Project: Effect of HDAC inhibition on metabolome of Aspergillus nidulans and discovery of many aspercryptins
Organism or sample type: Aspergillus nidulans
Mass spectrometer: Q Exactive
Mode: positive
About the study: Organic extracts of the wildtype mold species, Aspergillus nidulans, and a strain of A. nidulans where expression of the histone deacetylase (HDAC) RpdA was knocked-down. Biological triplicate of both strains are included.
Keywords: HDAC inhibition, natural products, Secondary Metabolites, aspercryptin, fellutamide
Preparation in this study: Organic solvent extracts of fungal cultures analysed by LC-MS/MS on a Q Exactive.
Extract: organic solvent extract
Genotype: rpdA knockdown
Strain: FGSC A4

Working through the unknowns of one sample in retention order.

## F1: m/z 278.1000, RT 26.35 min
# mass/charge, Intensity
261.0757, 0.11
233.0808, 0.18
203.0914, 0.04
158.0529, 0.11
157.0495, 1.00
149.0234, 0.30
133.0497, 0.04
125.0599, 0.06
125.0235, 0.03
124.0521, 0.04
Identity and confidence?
Tentative formulas, best first: C12H17NNaO5+, score 0.10. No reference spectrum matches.

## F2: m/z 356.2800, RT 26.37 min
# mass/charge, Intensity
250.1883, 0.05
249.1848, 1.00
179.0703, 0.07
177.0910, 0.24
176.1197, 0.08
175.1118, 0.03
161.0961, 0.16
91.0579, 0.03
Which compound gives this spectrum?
C20H38NO4+; most likely C20H34O4 as [M+NH4]+. No structure assigned. Much of the strong signal is not assigned to this ion.

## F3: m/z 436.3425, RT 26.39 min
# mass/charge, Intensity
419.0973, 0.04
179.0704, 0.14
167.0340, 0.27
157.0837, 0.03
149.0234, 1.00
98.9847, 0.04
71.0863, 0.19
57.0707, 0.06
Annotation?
C26H46NO4+; most likely C26H42O4 as [M+NH4]+. No structure assigned. Confidence 0.92.
Annotated peaks: m/z 179.0704 C10H11O3+; m/z 167.0340 C8H7O4+; m/z 149.0234 C8H5O3+; m/z 71.0863 C5H11+; m/z 57.0707 C4H9+
Structure candidates for C26H42O4 [M+NH4]+, most likely first: 0.11 Dinonyl phthalate, CCCCCCCCCOC(=O)c1ccccc1C(=O)OCCCCCCCCC; 0.05 Octyl decyl phthalate, CCCCCCCCCCOC(=O)c1ccccc1C(=O)OCCCCCCCC; 0.04 1-O-heptyl 2-O-undecyl benzene-1,2-dicarboxylate, CCCCCCCCCCCOC(=O)c1ccccc1C(=O)OCCCCCCC; 0.03 bis(2-ethylheptyl) benzene-1,2-dicarboxylate, CCCCCC(CC)COC(=O)c1ccccc1C(=O)OCC(CC)CCCCC; 0.77 other

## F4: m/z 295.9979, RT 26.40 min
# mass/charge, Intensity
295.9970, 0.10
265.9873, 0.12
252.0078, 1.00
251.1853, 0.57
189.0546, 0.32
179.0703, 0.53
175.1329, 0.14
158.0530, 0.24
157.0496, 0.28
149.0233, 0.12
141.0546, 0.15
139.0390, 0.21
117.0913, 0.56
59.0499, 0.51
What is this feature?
Probably not a sample metabolite as such: calcium adduct ion, CaC8H13O7Cl+. Confidence 0.54.

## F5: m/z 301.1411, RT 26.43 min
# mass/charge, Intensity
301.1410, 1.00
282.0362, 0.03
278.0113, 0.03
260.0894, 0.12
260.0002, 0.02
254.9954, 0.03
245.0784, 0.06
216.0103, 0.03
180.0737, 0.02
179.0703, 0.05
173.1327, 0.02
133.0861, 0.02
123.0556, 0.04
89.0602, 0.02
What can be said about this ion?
C16H22NaO4+; most likely C16H22O4 as [M+Na]+. No structure assigned.

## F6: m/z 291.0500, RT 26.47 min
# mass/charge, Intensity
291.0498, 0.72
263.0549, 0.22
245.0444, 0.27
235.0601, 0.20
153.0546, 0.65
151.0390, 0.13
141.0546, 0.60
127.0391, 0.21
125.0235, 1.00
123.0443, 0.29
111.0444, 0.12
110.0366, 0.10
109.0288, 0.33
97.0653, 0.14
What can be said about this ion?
[M+H]+ of C14H10O7; a weak lead is 3-(5-formyl-2,3-dihydroxyphenoxy)-4,5-dihydroxybenzaldehyde, O=Cc1cc(O)c(O)c(Oc2cc(C=O)cc(O)c2O)c1 or something close to it. Confidence 0.50.
Annotated peaks: m/z 291.0498 C14H11O7+ (precursor); m/z 263.0549 C13H11O6+; m/z 245.0444 C13H9O5+; m/z 235.0601 C12H11O5+; m/z 151.0390 C8H7O3+; m/z 127.0391 C6H7O3+; m/z 125.0235 C6H5O3+; m/z 123.0443 C7H7O2+; m/z 111.0444 C6H7O2+; m/z 109.0288 C6H5O2+
Structure candidates for C14H10O7 [M+H]+, most likely first: 0.34 3-(5-formyl-2,3-dihydroxyphenoxy)-4,5-dihydroxybenzaldehyde, O=Cc1cc(O)c(O)c(Oc2cc(C=O)cc(O)c2O)c1; 0.66 other

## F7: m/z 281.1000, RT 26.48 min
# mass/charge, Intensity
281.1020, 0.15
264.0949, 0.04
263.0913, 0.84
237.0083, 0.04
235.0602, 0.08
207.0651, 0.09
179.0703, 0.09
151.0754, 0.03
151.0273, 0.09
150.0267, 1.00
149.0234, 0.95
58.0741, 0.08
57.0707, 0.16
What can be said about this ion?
Composition C12H18NaO6+; not identified further. This ion alone may not settle the call.

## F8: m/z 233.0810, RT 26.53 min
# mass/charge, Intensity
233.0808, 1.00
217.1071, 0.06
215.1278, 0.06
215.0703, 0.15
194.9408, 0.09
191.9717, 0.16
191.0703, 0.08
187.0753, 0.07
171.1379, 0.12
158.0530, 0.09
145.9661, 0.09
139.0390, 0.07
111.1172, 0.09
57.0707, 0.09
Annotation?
Tentative composition C13H13O4+.

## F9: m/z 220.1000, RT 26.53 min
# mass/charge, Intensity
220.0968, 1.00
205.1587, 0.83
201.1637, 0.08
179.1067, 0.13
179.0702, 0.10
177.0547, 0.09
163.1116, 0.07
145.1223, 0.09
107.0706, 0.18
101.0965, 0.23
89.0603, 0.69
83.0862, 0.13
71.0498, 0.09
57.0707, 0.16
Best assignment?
Fragments with one fitting formula: 107.0706 C4H11O3+, 101.0965 C6H13O+, 89.0603 C4H9O2+, 83.0862 C6H11+, 71.0498 C4H7O+, 57.0707 C4H9+. Commonly read as 89.0603 (polyethylene glycol unit), though other structures fit. No formula scored well. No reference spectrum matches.

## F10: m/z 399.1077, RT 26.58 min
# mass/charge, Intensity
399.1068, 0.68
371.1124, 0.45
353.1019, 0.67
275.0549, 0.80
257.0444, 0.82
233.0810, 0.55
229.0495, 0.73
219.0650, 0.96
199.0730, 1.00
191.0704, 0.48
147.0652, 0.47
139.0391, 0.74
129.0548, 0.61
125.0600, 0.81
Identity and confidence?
Mass differences fit CH2O2 to 353.1019. Fragments with one fitting formula: 129.0548 C6H9O3+, 125.0600 C7H9O2+. No formula scored well. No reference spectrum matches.

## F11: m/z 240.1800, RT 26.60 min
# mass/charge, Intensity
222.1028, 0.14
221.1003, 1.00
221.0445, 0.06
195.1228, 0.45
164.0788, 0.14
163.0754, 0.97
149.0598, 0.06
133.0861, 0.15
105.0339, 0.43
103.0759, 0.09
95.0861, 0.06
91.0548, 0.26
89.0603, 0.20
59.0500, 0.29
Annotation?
Mass differences fit C2H7N to 195.1228. Fragments with one fitting formula: 95.0861 C7H11+. No formula scored well. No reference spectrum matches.

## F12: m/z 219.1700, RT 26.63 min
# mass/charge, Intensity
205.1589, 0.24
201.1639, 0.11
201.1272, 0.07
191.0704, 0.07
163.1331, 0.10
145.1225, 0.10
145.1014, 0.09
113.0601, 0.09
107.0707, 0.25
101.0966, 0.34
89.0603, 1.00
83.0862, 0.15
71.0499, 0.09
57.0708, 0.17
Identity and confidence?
Fragments with one fitting formula: 163.1331 C8H19O3+, 107.0707 C4H11O3+, 101.0966 C6H13O+, 89.0603 C4H9O2+, 83.0862 C6H11+, 71.0499 C4H7O+, 57.0708 C4H9+. Commonly read as 89.0603 (polyethylene glycol unit), though other structures fit. Tentative formulas, best first: C10H23N2O3+, score 0.41. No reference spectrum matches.

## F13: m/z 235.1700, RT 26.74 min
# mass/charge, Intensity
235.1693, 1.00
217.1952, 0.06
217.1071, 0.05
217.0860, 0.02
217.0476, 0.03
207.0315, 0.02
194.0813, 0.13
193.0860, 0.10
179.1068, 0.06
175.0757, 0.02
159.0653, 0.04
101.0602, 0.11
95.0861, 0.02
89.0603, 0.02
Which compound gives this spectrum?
C15H23O2+; most likely C15H22O2 as [M+H]+. No structure assigned.

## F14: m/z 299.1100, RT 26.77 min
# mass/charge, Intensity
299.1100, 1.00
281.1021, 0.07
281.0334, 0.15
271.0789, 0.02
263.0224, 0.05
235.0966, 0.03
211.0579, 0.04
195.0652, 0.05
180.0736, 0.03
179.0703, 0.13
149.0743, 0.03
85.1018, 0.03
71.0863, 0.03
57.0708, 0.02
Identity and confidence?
Composition C12H20NaO7+; not identified further.

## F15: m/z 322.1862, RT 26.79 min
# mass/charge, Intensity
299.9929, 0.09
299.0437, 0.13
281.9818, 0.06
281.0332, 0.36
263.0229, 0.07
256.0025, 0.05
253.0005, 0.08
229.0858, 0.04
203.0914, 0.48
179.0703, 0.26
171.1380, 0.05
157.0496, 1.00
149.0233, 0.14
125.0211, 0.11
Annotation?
Tentative composition C14H28NO7+. A better scan would help confirm this. Confidence 0.80.
Annotated peaks: m/z 203.0914 C9H15O5+; m/z 171.1380 C10H19O2+; m/z 157.0496 C7H9O4+; m/z 149.0233 C8H5O3+

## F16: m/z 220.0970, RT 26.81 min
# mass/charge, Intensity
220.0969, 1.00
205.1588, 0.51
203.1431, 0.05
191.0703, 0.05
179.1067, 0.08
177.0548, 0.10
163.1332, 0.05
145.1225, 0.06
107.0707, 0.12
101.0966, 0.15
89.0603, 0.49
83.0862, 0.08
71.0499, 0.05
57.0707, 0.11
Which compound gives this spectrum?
Tentative composition C12H14NO3+.

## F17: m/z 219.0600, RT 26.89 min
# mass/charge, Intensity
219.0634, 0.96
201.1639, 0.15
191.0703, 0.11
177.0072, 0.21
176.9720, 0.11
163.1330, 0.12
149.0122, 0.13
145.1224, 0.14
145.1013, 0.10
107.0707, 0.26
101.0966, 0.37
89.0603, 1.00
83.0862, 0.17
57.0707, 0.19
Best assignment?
Tentative composition C10H12NaO4+.

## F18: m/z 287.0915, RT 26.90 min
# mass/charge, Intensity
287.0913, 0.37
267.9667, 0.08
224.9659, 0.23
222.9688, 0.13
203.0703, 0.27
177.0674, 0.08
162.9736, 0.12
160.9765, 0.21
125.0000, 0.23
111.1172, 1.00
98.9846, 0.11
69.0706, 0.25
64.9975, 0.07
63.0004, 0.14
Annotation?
Tentative composition C16H15O5+.

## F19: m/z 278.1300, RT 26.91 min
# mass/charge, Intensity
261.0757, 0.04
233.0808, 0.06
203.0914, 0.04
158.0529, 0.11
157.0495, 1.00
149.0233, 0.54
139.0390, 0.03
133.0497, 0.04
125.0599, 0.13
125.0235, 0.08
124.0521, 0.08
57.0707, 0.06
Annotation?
Fragments with one fitting formula: 57.0707 C4H9+. No formula scored well. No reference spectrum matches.

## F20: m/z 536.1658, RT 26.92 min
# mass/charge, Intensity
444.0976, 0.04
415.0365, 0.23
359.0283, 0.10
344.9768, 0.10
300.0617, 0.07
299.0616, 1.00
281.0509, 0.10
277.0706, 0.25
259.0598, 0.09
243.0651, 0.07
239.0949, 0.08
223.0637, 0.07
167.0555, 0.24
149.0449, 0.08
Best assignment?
Reads as siloxane background ion. Confidence 0.95.

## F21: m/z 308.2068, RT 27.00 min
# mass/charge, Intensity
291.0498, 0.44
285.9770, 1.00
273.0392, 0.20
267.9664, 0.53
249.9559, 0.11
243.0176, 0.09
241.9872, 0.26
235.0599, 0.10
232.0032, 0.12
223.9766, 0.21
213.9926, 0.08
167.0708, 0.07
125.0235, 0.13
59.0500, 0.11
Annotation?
Fragments with one fitting formula: 59.0500 C3H7O+. No formula scored well. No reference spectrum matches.

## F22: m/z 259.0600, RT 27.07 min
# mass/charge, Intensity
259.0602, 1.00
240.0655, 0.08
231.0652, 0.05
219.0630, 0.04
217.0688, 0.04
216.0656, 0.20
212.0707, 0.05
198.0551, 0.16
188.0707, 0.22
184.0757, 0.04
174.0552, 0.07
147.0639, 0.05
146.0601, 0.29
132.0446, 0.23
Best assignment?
Probably not a sample metabolite as such: calcium adduct ion, CaC8H15N2O5+. Confidence 0.51.

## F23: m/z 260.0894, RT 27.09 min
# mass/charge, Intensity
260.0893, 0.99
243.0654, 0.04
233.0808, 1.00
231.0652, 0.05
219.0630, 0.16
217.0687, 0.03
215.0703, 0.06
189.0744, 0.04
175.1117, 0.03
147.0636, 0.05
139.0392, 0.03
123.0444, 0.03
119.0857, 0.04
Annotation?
Tentative composition C12H15NNaO4+.

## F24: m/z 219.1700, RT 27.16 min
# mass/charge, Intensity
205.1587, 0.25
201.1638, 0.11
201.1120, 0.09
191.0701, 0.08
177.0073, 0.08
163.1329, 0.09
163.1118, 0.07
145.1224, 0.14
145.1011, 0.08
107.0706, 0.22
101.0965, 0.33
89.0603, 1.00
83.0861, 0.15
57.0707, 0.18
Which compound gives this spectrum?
Fragments with one fitting formula: 163.1329 C8H19O3+, 107.0706 C4H11O3+, 101.0965 C6H13O+, 89.0603 C4H9O2+, 83.0861 C6H11+, 57.0707 C4H9+. Commonly read as 89.0603 (polyethylene glycol unit), though other structures fit. Tentative formulas, best first: C10H23N2O3+, score 0.36. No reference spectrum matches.

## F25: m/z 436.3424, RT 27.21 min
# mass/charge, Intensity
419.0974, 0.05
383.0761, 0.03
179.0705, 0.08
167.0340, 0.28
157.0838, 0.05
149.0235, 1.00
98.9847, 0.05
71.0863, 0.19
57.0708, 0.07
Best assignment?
C26H46NO4+; most likely C26H42O4 as [M+NH4]+. No structure assigned. Confidence 0.91.
Annotated peaks: m/z 179.0705 C10H11O3+; m/z 167.0340 C8H7O4+; m/z 149.0235 C8H5O3+; m/z 71.0863 C5H11+; m/z 57.0708 C4H9+
Structure candidates for C26H42O4 [M+NH4]+, most likely first: 0.11 Dinonyl phthalate, CCCCCCCCCOC(=O)c1ccccc1C(=O)OCCCCCCCCC; 0.05 Octyl decyl phthalate, CCCCCCCCCCOC(=O)c1ccccc1C(=O)OCCCCCCCC; 0.04 1-O-heptyl 2-O-undecyl benzene-1,2-dicarboxylate, CCCCCCCCCCCOC(=O)c1ccccc1C(=O)OCCCCCCC; 0.03 bis(2-ethylheptyl) benzene-1,2-dicarboxylate, CCCCCC(CC)COC(=O)c1ccccc1C(=O)OCC(CC)CCCCC; 0.77 other

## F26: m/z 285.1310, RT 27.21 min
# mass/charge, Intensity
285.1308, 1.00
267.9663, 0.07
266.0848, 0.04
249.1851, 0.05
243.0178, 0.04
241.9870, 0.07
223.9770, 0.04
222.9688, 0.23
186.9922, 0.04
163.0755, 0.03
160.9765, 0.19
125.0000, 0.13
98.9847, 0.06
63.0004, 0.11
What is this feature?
No formula scored well. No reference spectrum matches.

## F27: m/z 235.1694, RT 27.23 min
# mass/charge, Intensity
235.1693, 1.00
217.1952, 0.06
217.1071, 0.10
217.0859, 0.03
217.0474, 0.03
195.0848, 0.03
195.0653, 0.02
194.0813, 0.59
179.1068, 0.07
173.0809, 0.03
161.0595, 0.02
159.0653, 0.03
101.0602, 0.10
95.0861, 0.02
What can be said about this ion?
C15H23O2+; most likely C15H22O2 as [M+H]+. No structure assigned.

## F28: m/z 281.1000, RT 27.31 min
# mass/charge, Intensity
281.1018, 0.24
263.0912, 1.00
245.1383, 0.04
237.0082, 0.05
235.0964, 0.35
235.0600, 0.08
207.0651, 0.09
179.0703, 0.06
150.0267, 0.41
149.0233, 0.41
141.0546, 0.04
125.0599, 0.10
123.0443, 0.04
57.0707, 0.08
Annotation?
Composition C12H18NaO6+; not identified further. This ion alone may not settle the call.

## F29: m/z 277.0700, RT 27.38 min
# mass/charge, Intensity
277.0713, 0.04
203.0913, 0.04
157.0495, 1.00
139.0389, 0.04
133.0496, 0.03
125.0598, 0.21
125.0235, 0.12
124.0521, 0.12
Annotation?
Tentative composition C14H13O6+. Confidence 0.53.
Annotated peaks: m/z 277.0713 C14H13O6+ (precursor); m/z 157.0495 C7H9O4+; m/z 139.0389 C7H7O3+; m/z 125.0598 C7H9O2+; m/z 125.0235 C6H5O3+; m/z 124.0521 C7H8O2+•
